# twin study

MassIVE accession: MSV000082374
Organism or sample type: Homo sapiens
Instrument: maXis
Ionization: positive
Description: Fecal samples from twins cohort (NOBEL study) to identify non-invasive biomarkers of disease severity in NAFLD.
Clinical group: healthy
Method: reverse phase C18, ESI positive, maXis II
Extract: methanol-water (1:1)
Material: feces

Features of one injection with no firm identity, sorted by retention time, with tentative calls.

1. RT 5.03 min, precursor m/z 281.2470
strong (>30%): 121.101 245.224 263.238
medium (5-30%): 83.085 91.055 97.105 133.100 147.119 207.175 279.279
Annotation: The ion is C18H33O2+.

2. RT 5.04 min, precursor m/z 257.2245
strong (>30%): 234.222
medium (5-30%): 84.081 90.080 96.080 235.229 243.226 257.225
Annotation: No confident match or formula.

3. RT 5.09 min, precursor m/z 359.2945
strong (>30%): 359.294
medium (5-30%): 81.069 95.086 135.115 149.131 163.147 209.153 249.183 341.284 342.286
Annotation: The ion is C24H39O2+.

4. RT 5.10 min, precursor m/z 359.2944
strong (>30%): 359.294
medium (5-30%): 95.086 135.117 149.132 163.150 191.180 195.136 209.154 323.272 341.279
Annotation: The ion is C24H39O2+. This scan alone may not settle the call.

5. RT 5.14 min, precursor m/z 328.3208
strong (>30%): 310.309 [C20H40NO+ loss of H2O] 311.312
medium (5-30%): 83.082 95.087 123.113 133.103 285.277 [C18H37O2+ loss of C2H5N] 292.306 310.352 328.319 [C20H42NO2+ precursor]
Annotation: Ion C20H42NO2+, likely [M+H]+ of C20H41NO2; structure open.
Possible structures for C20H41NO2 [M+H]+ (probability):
- N,N-Dimethylsphingosine, CCCCCCCCCCCCCC=CC(O)C(CO)N(C)C 0.14
- none of these 0.86

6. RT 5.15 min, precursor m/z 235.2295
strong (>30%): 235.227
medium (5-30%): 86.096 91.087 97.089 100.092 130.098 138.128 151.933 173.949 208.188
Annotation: No confident match or formula.

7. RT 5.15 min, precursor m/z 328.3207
strong (>30%): 310.310 [C20H40NO+ loss of H2O]
medium (5-30%): 81.069 [C6H9+] 95.090 97.104 121.100 [C9H13+] 147.005 280.298 [C19H38N+ loss of CH4O2] 292.296 305.255 311.310
Annotation: Ion C20H42NO2+, likely [M+H]+ of C20H41NO2; structure open.

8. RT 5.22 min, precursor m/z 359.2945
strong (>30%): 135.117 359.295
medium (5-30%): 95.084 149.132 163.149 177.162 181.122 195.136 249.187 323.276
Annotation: Low-mass fragments fit 149.132 C11H17+, 135.117 C10H15+, 95.084 C7H11+.

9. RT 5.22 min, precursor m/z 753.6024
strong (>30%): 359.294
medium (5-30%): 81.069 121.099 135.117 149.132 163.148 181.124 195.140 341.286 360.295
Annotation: The ion is C48H81O6+. This scan alone may not settle the call.

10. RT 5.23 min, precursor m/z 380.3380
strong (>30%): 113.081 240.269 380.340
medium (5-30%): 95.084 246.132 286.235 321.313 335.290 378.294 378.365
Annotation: Low-mass fragments fit 113.081 C4H9N4+, 95.084 C7H11+.

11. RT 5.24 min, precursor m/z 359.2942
strong (>30%): 359.294 [C24H39O2+ precursor]
medium (5-30%): 81.068 [C6H9+] 95.085 [C7H11+] 135.116 [C10H15+] 149.131 [C11H17+] 163.148 [C12H19+] 177.161 195.137 [C12H19O2+] 263.200 [C17H27O2+ loss of C7H12] 323.273
Annotation: Tentatively Lithocholic acid, CC(CCC(=O)O)C1CCC2C3CCC4CC(O)CCC4(C)C3CCC12C or a related isomer (C24H40O3, [M+H-H2O]+). Likely class: Steroids and steroid derivatives.
Possible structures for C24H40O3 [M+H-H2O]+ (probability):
- Lithocholic acid, CC(CCC(=O)O)C1CCC2C3CCC4CC(O)CCC4(C)C3CCC12C 0.26
- CC(CCC(=O)O)C1CCC2C3CCC4(O)CCCCC4(C)C3CCC12C 0.04
- CC(CCC(=O)O)C1CCC2C3CCC4CCCC(O)C4(C)C3CCC12C 0.04
- none of these 0.66

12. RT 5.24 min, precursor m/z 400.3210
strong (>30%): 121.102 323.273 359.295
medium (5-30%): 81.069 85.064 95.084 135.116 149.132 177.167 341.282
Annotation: Ion formula probably C26H42NO2+.

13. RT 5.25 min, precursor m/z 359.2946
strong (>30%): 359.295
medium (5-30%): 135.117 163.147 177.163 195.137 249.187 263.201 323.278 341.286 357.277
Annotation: Low-mass fragments fit 163.147 C12H19+, 135.117 C10H15+.

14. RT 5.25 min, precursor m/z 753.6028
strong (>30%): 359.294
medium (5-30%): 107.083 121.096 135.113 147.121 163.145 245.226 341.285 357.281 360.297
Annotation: The ion is C48H81O6+.

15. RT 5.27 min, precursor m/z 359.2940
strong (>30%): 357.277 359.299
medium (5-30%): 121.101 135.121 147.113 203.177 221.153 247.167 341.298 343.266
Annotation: Formula candidates: C24H39O2+ (score 0.58, explains 39%). Assuming C24H39O2+: fragment formulas: 247.167 C16H23O2+, 221.153 C14H21O2+, 203.177 C15H23+, 121.101 C9H13+.

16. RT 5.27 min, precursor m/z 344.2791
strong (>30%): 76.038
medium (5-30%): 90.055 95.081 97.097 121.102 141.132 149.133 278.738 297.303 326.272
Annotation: The ion is C19H38NO4+.

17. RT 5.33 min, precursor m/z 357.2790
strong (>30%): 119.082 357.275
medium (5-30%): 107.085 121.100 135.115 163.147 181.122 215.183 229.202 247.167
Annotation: The ion is C24H37O2+. This scan alone may not settle the call.

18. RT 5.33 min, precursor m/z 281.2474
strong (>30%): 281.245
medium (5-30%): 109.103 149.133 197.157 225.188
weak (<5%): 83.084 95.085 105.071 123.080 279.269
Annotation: Ion formula probably C18H33O2+.

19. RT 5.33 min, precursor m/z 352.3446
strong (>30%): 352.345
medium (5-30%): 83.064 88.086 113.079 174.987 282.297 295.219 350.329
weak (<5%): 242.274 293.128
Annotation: Low-mass fragments fit 88.086 C3H10N3+.

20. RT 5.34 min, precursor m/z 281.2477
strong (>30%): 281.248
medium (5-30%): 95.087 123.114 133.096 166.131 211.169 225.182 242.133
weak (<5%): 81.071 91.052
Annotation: Unassigned.

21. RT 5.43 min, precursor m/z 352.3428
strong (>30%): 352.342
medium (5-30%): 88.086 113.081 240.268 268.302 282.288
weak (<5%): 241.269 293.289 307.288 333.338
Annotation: Low-mass fragments fit 113.081 C4H9N4+, 88.086 C3H10N3+.

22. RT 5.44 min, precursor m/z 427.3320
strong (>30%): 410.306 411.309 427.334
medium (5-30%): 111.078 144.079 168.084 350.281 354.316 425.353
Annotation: Ion formula probably C27H43N2O2+.

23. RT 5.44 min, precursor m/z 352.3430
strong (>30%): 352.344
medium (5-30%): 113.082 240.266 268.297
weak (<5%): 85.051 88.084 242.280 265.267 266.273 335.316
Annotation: Mass differences fit NH3 to 335.316.

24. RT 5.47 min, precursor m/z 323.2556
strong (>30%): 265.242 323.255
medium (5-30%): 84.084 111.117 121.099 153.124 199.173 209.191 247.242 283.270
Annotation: Ion formula probably C20H35O3+. This scan alone may not settle the call. Some main peaks are unassigned, so the spectrum may be mixed.

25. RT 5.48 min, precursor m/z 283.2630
strong (>30%): 83.084 [C6H11+] 85.100 [C6H13+] 97.100 [C7H13+] 121.100 [C9H13+] 135.116 [C10H15+] 139.110 [C9H15O+] 153.126 [C10H17O+] 163.147 247.242 265.253
Annotation: Ion C18H35O2+, likely [M+H]+ of C18H34O2; structure open. Likely class: Fatty Acyls.

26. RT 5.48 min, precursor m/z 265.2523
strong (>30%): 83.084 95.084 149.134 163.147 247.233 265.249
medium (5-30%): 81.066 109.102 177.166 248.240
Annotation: The ion is C18H33O+. Some main peaks are unassigned, so the spectrum may be mixed.

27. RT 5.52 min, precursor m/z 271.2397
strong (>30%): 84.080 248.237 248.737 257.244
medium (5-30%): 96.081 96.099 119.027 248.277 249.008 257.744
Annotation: Not annotated.

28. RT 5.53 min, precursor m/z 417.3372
strong (>30%): 137.058 [C8H9O2+] 417.337 [C27H45O3+ precursor]
medium (5-30%): 137.096 [C9H13O+] 165.090 [C10H13O2+] 175.111 [C12H15O+] 192.116 204.127 207.100 [C12H15O3+] 301.068 354.239
Annotation: Ion formula probably C27H45O3+.

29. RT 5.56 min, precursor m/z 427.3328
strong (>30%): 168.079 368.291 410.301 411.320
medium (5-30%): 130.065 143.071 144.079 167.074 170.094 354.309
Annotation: Low-mass fragments fit 130.065 C9H8N+.

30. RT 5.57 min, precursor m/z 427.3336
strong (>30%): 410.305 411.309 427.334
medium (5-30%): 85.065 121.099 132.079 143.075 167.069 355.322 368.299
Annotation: Formula candidates: C27H43N2O2+ (score 0.37, explains 47%). Mass differences fit NH3 to 410.305. Low-mass fragments fit 132.079 C9H10N+, 85.065 C5H9O+.
